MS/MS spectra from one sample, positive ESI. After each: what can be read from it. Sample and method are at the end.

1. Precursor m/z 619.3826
**S (30-100%)** 601.3725 [C35H53O8+ (H2O lost)], 619.3819 [precursor], 379.2621 [C26H35O2+], 451.3197 [C30H43O3+], 487.3423 [C30H47O5+], 73.0289 [C3H5O2+], 469.3300 [C30H45O4+], 397.2733 [C26H37O3+]
**M (5-30%)** 433.3085, 281.1736 [C16H25O4+], 239.1788 [C18H23+], 393.2776 [C27H37O2+], 253.1944 [C19H25+], 115.0389 [C5H7O3+]
-> [M+H]+ of C35H54O9; a weak lead is CC1CC2OC3(OC2C(C)(C)O)C1C1(C)CCC24CC25CCC(OC2OCC(O)C(O)C2O)C(C)(C)C5CC=C4C1(C)C3O or something close to it. (p = 0.52). Eluted at 5.4 min.

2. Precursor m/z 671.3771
**S (30-100%)** 201.0390, 219.0496 [C8H11O7+], 115.0390 [C5H7O3+], 435.3250, 97.0287 [C5H5O2+]
**M (5-30%)** 85.0288 [C4H5O2+], 671.3782 [precursor], 95.0859 [C7H11+], 253.1946 [C19H25+], 417.3138, 145.1009 [C11H13+], 453.3348, 149.0961 [C10H13O+], 87.0080 [C3H3O3+]
-> Tentative composition C36H56NaO10+. This ion alone may not settle the call. (p = 0.74). Eluted at 5.9 min.

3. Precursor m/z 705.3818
**S (30-100%)** 201.0390, 219.0496 [C8H11O7+], 451.3200 [C30H43O3+], 115.0390 [C5H7O3+], 433.3094 [C30H41O2+], 469.3296 [C30H45O4+]
**M (5-30%)** 97.0287 [C5H5O2+], 85.0288 [C4H5O2+], 379.2626 [C26H35O2+], 95.0859 [C7H11+], 397.2750 [C26H37O3+], 487.3399 [C30H47O5+], 687.3711 [C38H55O11+ (H2O lost)], 123.0802 [C8H11O+]
-> Ion C38H57O12+, likely [M+H]+ of C38H56O12; structure open. (p = 0.72). Eluted at 5.8 min.

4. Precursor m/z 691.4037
**S (30-100%)** 455.3512 [C30H47O3+], 473.3617 [C30H49O4+], 201.0391, 219.0497 [C8H11O7+]
**M (5-30%)** 437.3409 [C30H45O2+], 115.0391 [C5H7O3+], 419.3301 [C30H43O+], 97.0287 [C5H5O2+], 85.0289 [C4H5O2+], 215.1793 [C16H23+], 333.2576 [C25H33+], 87.0081 [C3H3O3+], 149.1324 [C11H17+]
**W (0-5%)** 105.0183 [C3H5O4+]
-> Tentative composition C38H59O11+. (p = 0.81). Eluted at 5.7 min.

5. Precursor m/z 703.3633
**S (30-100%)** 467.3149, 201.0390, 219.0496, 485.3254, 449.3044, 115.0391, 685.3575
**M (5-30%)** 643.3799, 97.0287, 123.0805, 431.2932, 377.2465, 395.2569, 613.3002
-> Small ions: 123.0805 C8H11O+, 115.0391 C5H7O3+, 97.0287 C5H5O2+. Tentative formulas, best first: C36H56NaO12+ (100% of fragment height). Eluted at 5.7 min.

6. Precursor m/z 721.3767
**S (30-100%)** 201.0390, 115.0391 [C5H7O3+], 219.0495 [C8H11O7+], 97.0287 [C5H5O2+]
**M (5-30%)** 85.0288 [C4H5O2+], 87.0081 [C3H3O3+], 485.3259 [C30H45O5+], 467.3152 [C30H43O4+], 105.0184 [C3H5O4+], 449.3047 [C30H41O3+], 309.2208 [C22H29O+], 377.2468 [C26H33O2+], 395.2578 [C26H35O3+], 69.0340 [C4H5O+]
-> Tentative composition C38H57O13+. (p = 0.64). Eluted at 5.6 min.

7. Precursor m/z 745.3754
**S (30-100%)** 745.3758 [precursor]
**M (5-30%)** 727.3650 [C38H56NaO12+ (H2O lost)], 701.3865 [C37H58NaO11+ (CO2 lost)], 683.3740 [C37H56NaO10+ (CH2O3 lost)]
**W (0-5%)** 491.3116 [C30H44NaO4+], 509.3224 [C30H46NaO5+], 641.3688, 623.3554, 686.3544, 527.3325 [C30H48NaO6+], 709.3548, 201.0388, 611.3260, 655.3047
-> Tentative composition C38H58NaO13+. This ion alone may not settle the call. (p = 0.75). Eluted at 5.6 min.

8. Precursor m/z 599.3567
**S (30-100%)** 149.0959 [C10H13O+], 435.3250 [C30H43O2+]
**M (5-30%)** 453.3357 [C30H45O3+], 417.3151 [C30H41O+], 253.1943 [C19H25+], 95.0858 [C7H11+], 271.2047 [C19H27O+], 125.0959 [C8H13O+], 145.1011 [C11H13+], 109.1012 [C8H13+], 107.0857 [C8H11+], 599.3550 [precursor], 201.1638 [C15H21+], 165.1276 [C11H17O+]
-> Tentative composition C35H51O8+. (p = 0.80). Eluted at 5.8 min.

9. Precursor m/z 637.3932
**S (30-100%)** 379.2623, 397.2726 [C26H37O3+], 239.1790 [C18H23+], 73.0289 [C3H5O2+], 469.3301 [C30H45O4+], 451.3200, 487.3412 [C30H47O5+], 311.2361 [C22H31O+], 241.1943 [C18H25+], 257.1895 [C18H25O+], 393.2775, 259.2054 [C18H27O+], 433.3093, 411.2884 [C27H39O3+]
-> Ion C35H57O10+, likely [M+H]+ of C35H56O10; structure open. (p = 0.86). Eluted at 5.4 min.

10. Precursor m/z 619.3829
**S (30-100%)** 619.3830 [precursor], 469.3310 [C30H45O4+], 451.3202 [C30H43O3+], 433.3091, 125.0963 [C8H13O+], 73.0290 [C3H5O2+], 601.3726 [C35H53O8+ (H2O lost)]
**M (5-30%)** 415.2930, 397.2733 [C26H37O3+], 487.3408 [C30H47O5+], 95.0857 [C7H11+], 379.2609, 269.1886, 243.1739 [C17H23O+]
-> [M+H]+ of C35H54O9; a weak lead is CC1CC2OC3(OC2C(C)(C)O)C1C1(C)CCC24CC25CCC(OC2OCC(O)C(O)C2O)C(C)(C)C5CC=C4C1(C)C3O or something close to it. Class: Steroids and steroid derivatives. (p = 0.55). Eluted at 5.7 min.

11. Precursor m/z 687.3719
**S (30-100%)** 201.0390, 219.0496 [C8H11O7+], 451.3199, 115.0391 [C5H7O3+], 687.3710 [precursor], 85.0288 [C4H5O2+], 433.3088, 97.0287 [C5H5O2+]
**M (5-30%)** 469.3323 [C30H45O4+], 95.0857 [C7H11+], 171.0285 [C7H7O5+], 105.0186 [C3H5O4+], 87.0082 [C3H3O3+], 415.2985 [C28H40NaO+]
-> Tentative composition C36H56NaO11+. This ion alone may not settle the call. (p = 0.90). Eluted at 5.7 min.

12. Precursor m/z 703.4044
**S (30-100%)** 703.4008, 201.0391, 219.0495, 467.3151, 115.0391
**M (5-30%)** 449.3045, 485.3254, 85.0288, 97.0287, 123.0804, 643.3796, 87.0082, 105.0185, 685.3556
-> Small ions: 115.0391 C5H7O3+, 105.0185 C3H5O4+, 97.0287 C5H5O2+, 87.0082 C3H3O3+, 85.0288 C4H5O2+. Tentative formulas, best first: C32H64O14P+ (97% of fragment height). Eluted at 5.7 min.

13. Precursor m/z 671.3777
**S (30-100%)** 671.3782 [precursor], 201.0391, 219.0495 [C8H11O7+], 435.3248, 115.0391 [C5H7O3+]
**M (5-30%)** 253.1944 [C19H25+], 97.0287 [C5H5O2+], 233.1529 [C15H21O2+], 85.0289 [C4H5O2+], 95.0858 [C7H11+], 453.3352, 627.3904 [C35H56NaO8+ (CO2 lost)], 145.1012 [C11H13+], 105.0185 [C3H5O4+]
-> Tentative composition C36H56NaO10+. This ion alone may not settle the call. (p = 0.69). Eluted at 5.5 min.

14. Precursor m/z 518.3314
**S (30-100%)** 303.2312, 285.2208, 321.2418 [C20H33O3+], 135.1167 [C10H15+], 267.2103 [C20H27+], 151.1115 [C10H15O+]
**M (5-30%)** 133.1010 [C10H13+], 109.1013 [C8H13+], 203.1429 [C14H19O+], 187.1478, 173.1321 [C13H17+], 185.1323 [C14H17+], 85.0288 [C4H5O2+], 221.1529 [C14H21O2+]
-> Ion C26H48NO9+, likely [M+NH4]+ of C26H44O9; structure open. Class: Prenol lipids. (p = 0.92). Eluted at 5.7 min.

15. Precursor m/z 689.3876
**S (30-100%)** 201.0390, 219.0496 [C8H11O7+], 689.3873 [precursor], 115.0391 [C5H7O3+], 435.3248 [C30H43O2+], 85.0289 [C4H5O2+], 453.3347 [C30H45O3+]
**M (5-30%)** 97.0287 [C5H5O2+], 253.1940 [C19H25+], 671.3730, 95.0860 [C7H11+], 417.3138 [C30H41O+], 381.2771, 201.1637 [C15H21+]
-> Tentative composition C38H57O11+. (p = 0.51). Eluted at 5.8 min.

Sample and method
Species: Actaea racemosa
Acquired on: Orbitrap Fusion
This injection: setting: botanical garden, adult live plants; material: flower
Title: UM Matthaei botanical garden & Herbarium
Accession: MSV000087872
